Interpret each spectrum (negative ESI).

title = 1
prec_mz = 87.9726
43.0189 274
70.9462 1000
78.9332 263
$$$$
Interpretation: Reads as inorganic or metal-containing ion. A better scan would help confirm this. Confidence 0.78. Observed at 201 s. Energy setting: 77.

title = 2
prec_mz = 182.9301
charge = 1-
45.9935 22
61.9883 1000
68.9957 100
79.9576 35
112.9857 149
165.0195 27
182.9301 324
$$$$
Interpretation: Reads as inorganic or metal-containing ion. A better scan would help confirm this. Confidence 0.78. Observed at 201 s. Energy setting: 77.

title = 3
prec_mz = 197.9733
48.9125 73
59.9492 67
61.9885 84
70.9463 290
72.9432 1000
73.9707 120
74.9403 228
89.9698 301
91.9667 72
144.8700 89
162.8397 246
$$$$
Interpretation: Reads as inorganic or metal-containing ion. Confidence 0.80. Observed at 201 s. Energy setting: 77.

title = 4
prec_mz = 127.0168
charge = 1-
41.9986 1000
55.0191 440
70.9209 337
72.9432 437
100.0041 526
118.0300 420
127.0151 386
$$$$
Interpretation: Ion formula probably C4H3N2O3-. Confidence 0.85. Observed at 203 s. Energy setting: 77.
Fragment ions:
- m/z 41.9986 CNO- (loss of C3H3NO2)
- m/z 55.0191 C3H3O- (loss of CN2O2)
- m/z 100.0041 C3H2NO3- (loss of HCN)
- m/z 127.0151 C4H3N2O3- (precursor)

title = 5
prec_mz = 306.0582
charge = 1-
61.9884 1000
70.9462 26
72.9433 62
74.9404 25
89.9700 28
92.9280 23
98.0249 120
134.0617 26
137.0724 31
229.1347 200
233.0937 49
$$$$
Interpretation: Small ions: 98.0249 C4H4NO2-. Ranked ion formulas (unconfirmed): C9H12N3O9- 0.59. Observed at 203 s. Energy setting: 77.

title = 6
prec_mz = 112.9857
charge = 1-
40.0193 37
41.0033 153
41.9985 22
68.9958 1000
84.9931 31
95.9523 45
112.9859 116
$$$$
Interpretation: [M-H]- of C2HF3O2, probably Trifluoroacetic acid, O=C(O)C(F)(F)F. Class: Carboxylic acids and derivatives. A better scan would help confirm this. Confidence 0.77. Observed at 203 s. Energy setting: 77.
Fragment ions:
- m/z 68.9958 CF3- (loss of CO2)
- m/z 112.9859 C2F3O2- (precursor)
Candidates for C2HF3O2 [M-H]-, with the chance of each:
- Trifluoroacetic acid, O=C(O)C(F)(F)F, p=0.77
- other, p=0.23

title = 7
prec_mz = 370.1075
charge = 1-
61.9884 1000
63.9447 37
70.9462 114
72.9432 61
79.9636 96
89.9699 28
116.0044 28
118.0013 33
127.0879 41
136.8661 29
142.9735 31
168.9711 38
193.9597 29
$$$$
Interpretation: Ion formula probably C15H20N3O6S-. A better scan would help confirm this. Confidence 0.76. Observed at 203 s. Energy setting: 77.
Fragment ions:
- m/z 127.0879 C6H11N2O-

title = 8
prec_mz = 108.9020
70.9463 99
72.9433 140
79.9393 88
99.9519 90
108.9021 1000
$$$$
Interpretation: Reads as inorganic or metal-containing ion. Confidence 0.65. The spectrum may be mixed. Observed at 204 s. Energy setting: 77.

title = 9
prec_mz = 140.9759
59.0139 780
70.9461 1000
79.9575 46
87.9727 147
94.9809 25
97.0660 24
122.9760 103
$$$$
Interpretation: Reads as inorganic or metal-containing ion. Confidence 0.80. Observed at 204 s. Energy setting: 77.

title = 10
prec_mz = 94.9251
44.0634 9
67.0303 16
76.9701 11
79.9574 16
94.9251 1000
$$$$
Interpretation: Reads as inorganic or metal-containing ion. A better scan would help confirm this. Confidence 0.78. Observed at 204 s. Energy setting: 77.

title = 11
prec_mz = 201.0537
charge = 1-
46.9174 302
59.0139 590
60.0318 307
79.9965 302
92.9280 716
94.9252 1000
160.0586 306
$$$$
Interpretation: Ion formula probably C6H14ClO5-. This ion alone may not settle the call. Some main peaks are unassigned, so the spectrum may be mixed. Observed at 205 s. Energy setting: 77.

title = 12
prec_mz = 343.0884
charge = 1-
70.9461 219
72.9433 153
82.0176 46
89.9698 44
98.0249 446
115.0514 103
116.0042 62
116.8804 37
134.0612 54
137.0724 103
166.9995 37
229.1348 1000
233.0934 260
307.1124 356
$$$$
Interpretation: [M+Cl]- of C15H20N2O3S, probably benzylpenilloic acid, CC1(C)SC(CNC(=O)Cc2ccccc2)NC1C(=O)O. This ion alone may not settle the call. Confidence 0.72. Observed at 205 s. Energy setting: 77.
Fragment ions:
- m/z 98.0249 C4H4NO2-
- m/z 115.0514 C4H7N2O2-
- m/z 134.0612 C8H8NO- (*NC(=O)Cc1ccccc1)
- m/z 137.0724 C7H9N2O-
- m/z 229.1348 C14H17N2O-
- m/z 233.0934 C12H13N2O3-
- m/z 307.1124 C15H19N2O3S- (loss of HCl)

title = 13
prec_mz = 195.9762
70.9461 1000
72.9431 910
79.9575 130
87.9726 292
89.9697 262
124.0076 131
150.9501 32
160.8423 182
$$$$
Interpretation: Reads as inorganic or metal-containing ion. Confidence 0.80. Observed at 205 s. Energy setting: 77.

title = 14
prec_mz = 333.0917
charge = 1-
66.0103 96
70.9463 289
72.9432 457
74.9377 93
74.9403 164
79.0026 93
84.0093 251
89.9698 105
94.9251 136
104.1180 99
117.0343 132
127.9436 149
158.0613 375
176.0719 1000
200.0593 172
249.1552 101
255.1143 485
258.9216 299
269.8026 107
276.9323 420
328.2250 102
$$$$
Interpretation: Ion formula C16H17N2O4S-; adduct and structure open. A better scan would help confirm this. Confidence 0.98. Observed at 205 s. Energy setting: 77.
Fragment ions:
- m/z 84.0093 C3H2NO2-
- m/z 117.0343 C8H5O-
- m/z 158.0613 C10H8NO-
- m/z 176.0719 C10H10NO2-
- m/z 200.0593 C11H8N2O2-•
- m/z 255.1143 C15H15N2O2- (loss of CH2O2S)

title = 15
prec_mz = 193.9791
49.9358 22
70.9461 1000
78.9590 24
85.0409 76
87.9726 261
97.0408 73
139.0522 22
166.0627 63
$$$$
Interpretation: Not annotated. Observed at 206 s. Energy setting: 77.

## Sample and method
Species: Mus musculus
Instrument: Thermo orbitrap exploris 240
Material: differentiated brown adipocytes
Time: 2 h
Genotype: MBC knockout
Treatment: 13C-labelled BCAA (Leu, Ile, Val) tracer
Sample: chromatography: HILIC; ACQUITY UPLC BEH Amide (100 × 2.1mm, 1.7um); Cell
Data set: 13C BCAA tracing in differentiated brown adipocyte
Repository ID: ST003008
